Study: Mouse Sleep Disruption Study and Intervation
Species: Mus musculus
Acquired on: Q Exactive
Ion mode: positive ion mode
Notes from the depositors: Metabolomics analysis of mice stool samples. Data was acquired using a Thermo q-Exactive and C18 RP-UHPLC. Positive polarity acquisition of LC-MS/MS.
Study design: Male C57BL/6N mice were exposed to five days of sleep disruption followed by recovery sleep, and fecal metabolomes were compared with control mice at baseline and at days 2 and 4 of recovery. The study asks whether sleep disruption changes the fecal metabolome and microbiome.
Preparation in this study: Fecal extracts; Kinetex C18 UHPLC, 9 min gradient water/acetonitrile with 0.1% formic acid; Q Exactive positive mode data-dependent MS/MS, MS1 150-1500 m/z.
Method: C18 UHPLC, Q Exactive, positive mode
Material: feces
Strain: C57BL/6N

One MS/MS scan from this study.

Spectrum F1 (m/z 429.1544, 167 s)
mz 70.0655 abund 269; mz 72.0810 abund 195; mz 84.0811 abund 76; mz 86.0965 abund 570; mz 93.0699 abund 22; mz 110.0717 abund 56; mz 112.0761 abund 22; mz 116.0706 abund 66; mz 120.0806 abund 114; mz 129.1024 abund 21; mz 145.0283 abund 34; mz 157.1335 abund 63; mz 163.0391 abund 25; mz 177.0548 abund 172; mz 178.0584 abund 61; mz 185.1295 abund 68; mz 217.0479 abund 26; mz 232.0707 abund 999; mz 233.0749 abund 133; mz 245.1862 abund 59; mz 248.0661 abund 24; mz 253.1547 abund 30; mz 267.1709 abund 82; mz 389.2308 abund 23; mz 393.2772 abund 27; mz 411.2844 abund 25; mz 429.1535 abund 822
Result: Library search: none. No confident formula. Low-mass fragments fit 120.0806 C8H10N+, 116.0706 C5H10NO2+, 86.0965 C5H12N+, 84.0811 C5H10N+, 72.0810 C4H10N+, 70.0655 C4H8N+.
